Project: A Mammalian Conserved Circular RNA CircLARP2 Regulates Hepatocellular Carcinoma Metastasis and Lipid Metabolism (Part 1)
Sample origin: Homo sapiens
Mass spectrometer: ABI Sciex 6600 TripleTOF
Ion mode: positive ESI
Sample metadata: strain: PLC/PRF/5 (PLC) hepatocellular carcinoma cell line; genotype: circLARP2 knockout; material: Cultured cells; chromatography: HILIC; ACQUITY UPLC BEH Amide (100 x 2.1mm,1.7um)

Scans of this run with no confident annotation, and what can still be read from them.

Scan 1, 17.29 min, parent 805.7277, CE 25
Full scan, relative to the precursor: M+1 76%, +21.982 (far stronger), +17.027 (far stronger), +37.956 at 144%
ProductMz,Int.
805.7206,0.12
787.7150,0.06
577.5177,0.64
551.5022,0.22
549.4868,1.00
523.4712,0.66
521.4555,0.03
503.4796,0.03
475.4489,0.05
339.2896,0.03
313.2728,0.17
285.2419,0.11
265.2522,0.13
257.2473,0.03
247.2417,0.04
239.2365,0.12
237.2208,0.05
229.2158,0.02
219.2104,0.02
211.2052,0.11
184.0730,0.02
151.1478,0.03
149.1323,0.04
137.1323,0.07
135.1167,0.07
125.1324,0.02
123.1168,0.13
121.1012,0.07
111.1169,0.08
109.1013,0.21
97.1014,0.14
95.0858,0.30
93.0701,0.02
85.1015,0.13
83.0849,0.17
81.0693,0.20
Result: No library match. No confident formula. Small ions: 137.1323 C10H17+, 135.1167 C10H15+, 123.1168 C9H15+, 121.1012 C9H13+, 111.1169 C8H15+, 109.1013 C8H13+, 97.1014 C7H13+, 95.0858 C7H11+, 85.1015 C6H13+.

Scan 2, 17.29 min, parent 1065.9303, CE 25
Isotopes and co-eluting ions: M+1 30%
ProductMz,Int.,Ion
184.0729,1.00,C5H15NO4P+
124.9998,0.02,
86.0968,0.04,C5H12N+
Result: Tentatively CCCCCCCCC=CCCCCCCCCCCCCCC(=O)NC(COP(=O)(O)OCC[N+](C)(C)C)C(C=CCCCCCCCCCCCC)OC(=O)CCCCCCCCCCCCCCCCC or a related isomer (C64H125N2O7P, [M+H]+). Estimated probability 0.51.

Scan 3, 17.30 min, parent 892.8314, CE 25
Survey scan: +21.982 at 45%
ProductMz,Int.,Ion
649.5169,0.03,
635.5022,0.16,
621.4863,0.03,
609.4861,0.02,
264.2680,0.02,
262.2524,0.04,C18H32N+
95.0858,0.03,
88.1124,1.00,
88.0764,0.02,
81.0702,0.03,
Result: Ion formula probably C56H110NO6+. Class: Glycerolipids. Estimated probability 0.90.

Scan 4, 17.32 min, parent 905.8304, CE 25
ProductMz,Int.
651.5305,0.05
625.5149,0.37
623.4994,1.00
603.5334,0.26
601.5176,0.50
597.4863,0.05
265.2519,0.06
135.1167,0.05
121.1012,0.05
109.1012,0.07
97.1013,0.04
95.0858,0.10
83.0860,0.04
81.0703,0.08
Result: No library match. No confident formula. Small ions: 121.1012 C9H13+, 109.1012 C8H13+, 95.0858 C7H11+, 81.0703 C6H9+. The spectrum may be mixed.

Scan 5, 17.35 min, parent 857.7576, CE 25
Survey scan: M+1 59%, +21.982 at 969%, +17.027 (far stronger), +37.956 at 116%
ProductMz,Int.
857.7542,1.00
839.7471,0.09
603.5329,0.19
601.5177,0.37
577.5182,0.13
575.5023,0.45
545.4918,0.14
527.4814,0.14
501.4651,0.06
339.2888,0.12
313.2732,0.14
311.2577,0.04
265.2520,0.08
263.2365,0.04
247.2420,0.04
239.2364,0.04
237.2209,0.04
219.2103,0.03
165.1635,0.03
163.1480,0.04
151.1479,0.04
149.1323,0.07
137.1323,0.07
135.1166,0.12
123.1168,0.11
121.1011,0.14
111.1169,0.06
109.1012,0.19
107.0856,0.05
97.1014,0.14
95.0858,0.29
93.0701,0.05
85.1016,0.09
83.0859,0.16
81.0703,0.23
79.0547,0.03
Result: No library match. No confident formula. Small ions: 165.1635 C12H21+, 163.1480 C12H19+, 151.1479 C11H19+, 149.1323 C11H17+, 137.1323 C10H17+, 135.1166 C10H15+, 123.1168 C9H15+, 121.1011 C9H13+, 111.1169 C8H15+, 109.1012 C8H13+, 107.0856 C8H11+, 97.1014 C7H13+, 95.0858 C7H11+, 93.0701 C7H9+, 85.1016 C6H13+, 83.0859 C6H11+, 81.0703 C6H9+, 79.0547 C6H7+.

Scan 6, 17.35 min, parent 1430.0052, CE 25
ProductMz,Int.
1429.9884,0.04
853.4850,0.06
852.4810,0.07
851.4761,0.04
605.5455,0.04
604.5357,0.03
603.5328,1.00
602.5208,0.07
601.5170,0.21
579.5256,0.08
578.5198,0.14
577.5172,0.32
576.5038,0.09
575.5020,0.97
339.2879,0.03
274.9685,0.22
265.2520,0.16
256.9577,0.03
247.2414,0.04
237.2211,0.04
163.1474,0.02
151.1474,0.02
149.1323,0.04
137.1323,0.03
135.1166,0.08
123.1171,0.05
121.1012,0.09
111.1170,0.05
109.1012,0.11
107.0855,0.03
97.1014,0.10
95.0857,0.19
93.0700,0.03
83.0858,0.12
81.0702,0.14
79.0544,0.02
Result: Ion formula C79H147O17P2+; adduct and structure open. Some main peaks are unassigned, so the spectrum may be mixed.

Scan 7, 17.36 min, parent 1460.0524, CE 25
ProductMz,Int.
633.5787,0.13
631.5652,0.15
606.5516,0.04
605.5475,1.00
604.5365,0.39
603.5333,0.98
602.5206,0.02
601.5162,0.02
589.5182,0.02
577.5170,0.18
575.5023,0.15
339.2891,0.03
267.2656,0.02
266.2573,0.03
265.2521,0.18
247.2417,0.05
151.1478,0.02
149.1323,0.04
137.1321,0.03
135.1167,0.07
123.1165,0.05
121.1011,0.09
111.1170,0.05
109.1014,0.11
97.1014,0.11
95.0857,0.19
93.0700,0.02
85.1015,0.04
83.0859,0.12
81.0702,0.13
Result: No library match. No confident formula. Small ions: 135.1167 C10H15+, 123.1165 C9H15+, 121.1011 C9H13+, 109.1014 C8H13+, 97.1014 C7H13+, 95.0857 C7H11+, 83.0859 C6H11+, 81.0702 C6H9+.

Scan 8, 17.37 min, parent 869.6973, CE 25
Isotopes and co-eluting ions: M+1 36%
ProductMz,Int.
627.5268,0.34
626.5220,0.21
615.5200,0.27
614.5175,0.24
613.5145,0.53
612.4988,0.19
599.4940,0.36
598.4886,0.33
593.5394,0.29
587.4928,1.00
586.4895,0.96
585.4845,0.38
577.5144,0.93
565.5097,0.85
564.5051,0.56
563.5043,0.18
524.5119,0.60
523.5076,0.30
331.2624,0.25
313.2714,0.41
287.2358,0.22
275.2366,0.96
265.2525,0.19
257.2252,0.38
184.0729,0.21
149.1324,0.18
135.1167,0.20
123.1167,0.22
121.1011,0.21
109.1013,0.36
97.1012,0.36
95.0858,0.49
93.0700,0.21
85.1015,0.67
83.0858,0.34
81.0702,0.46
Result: Ion formula probably C53H98KO6+. Another ion of the same compound would help confirm this.

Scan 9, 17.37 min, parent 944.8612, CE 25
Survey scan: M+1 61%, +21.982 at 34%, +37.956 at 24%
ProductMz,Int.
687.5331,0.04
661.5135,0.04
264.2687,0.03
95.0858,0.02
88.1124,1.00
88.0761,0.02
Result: Ion formula probably C60H114NO6+. Class: Glycerolipids. Estimated probability 0.85.

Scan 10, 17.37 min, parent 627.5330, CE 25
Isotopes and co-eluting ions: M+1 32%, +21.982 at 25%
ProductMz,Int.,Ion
627.5330,1.00,precursor
345.2780,0.05,C23H37O2+
339.2889,0.06,C21H39O3+
289.2516,0.06,
271.2413,0.04,C20H31+
265.2519,0.06,C18H33O+
247.2413,0.02,C18H31+
191.1792,0.02,C14H23+
187.1480,0.02,C14H19+
177.1631,0.03,C13H21+
175.1475,0.03,C13H19+
173.1320,0.02,C13H17+
163.1476,0.06,C12H19+
161.1317,0.03,C12H17+
149.1322,0.06,C11H17+
147.1163,0.03,C11H15+
145.1008,0.03,C11H13+
137.1323,0.02,C10H17+
135.1167,0.10,C10H15+
133.1010,0.04,C10H13+
131.0853,0.03,C10H11+
123.1168,0.05,C9H15+
121.1011,0.13,C9H13+
119.0854,0.04,C9H11+
111.1169,0.03,C8H15+
109.1013,0.12,C8H13+
107.0857,0.08,C8H11+
105.0699,0.04,C8H9+
97.1014,0.08,C7H13+
95.0858,0.21,C7H11+
93.0701,0.11,C7H9+
91.0546,0.03,C7H7+
85.1015,0.02,C6H13+
83.0859,0.10,C6H11+
81.0703,0.17,C6H9+
79.0546,0.06,C6H7+
Result: Ion formula probably C41H71O4+. Class: Glycerolipids. Estimated probability 0.87.

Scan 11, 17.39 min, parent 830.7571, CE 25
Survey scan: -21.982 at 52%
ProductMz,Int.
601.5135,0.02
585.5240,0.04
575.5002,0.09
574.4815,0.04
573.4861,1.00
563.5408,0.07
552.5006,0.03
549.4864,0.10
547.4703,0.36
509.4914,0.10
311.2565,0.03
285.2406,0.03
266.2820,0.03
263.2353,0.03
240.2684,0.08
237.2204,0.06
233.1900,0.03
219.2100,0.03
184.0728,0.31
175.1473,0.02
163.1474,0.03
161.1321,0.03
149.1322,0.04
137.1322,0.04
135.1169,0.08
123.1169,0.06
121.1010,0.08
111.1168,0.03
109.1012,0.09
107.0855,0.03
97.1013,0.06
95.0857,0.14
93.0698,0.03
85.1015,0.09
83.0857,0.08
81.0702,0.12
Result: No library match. No confident formula. Small ions: 135.1169 C10H15+, 123.1169 C9H15+, 121.1010 C9H13+, 109.1012 C8H13+, 97.1013 C7H13+, 95.0857 C7H11+, 85.1015 C6H13+, 83.0857 C6H11+, 81.0702 C6H9+.

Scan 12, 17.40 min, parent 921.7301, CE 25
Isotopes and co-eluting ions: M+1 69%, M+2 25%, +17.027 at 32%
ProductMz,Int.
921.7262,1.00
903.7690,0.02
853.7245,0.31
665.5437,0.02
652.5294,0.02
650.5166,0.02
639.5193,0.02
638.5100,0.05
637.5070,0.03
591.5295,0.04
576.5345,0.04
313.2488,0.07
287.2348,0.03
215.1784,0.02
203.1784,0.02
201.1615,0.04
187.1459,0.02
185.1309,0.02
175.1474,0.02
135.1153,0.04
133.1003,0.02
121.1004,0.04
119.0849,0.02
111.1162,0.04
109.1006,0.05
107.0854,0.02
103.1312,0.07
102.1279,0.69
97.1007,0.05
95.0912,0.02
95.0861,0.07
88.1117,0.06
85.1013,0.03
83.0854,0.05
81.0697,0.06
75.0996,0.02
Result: Ion formula probably C57H102KO6+. Another ion of the same compound would help confirm this.

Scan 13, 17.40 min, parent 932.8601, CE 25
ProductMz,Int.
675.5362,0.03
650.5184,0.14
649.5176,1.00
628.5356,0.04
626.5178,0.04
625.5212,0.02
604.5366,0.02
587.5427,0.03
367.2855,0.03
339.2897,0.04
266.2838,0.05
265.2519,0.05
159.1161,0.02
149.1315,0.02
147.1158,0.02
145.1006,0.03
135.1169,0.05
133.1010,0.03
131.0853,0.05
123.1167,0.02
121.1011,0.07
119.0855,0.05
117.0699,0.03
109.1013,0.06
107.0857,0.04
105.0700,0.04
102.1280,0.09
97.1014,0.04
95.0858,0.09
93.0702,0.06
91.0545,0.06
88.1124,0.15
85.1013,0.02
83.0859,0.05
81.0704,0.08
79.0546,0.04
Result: Ion formula probably C59H114NO6+. The spectrum may be mixed.

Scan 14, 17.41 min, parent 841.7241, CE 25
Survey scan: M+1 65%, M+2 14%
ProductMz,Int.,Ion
841.7227,1.00,precursor
613.5175,0.01,C38H70NaO4+
599.5001,0.03,C37H68NaO4+
591.5321,0.01,C36H72NaO4+
587.5009,0.01,C36H68NaO4+
585.4841,0.05,C36H66NaO4+
577.5186,0.02,
573.4838,0.01,C35H66NaO4+
571.4675,0.01,
563.5020,0.04,
559.4689,0.03,C34H64NaO4+
551.5044,0.01,C35H67O4+
549.4855,0.01,C33H66NaO4+
537.4860,0.03,C32H66NaO4+
109.1014,0.01,C8H13+
97.1015,0.01,C7H13+
95.0857,0.01,C7H11+
85.1016,0.01,C6H13+
83.0860,0.01,C6H11+
81.0703,0.01,C6H9+
Result: Ion C52H98NaO6+, likely [M+Na]+ of C52H98O6; structure open. Estimated probability 0.89.

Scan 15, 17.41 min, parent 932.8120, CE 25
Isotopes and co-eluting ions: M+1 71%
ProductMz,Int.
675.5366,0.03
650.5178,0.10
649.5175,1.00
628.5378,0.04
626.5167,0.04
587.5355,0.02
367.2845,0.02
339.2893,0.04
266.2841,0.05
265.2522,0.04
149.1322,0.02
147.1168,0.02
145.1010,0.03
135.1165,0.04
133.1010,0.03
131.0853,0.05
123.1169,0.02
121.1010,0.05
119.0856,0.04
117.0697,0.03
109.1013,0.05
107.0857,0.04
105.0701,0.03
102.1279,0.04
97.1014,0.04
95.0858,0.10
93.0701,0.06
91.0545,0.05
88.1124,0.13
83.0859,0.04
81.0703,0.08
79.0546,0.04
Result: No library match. No confident formula. Small ions: 131.0853 C10H11+, 121.1010 C9H13+, 109.1013 C8H13+, 95.0858 C7H11+, 93.0701 C7H9+, 88.1124 C5H14N+, 81.0703 C6H9+.
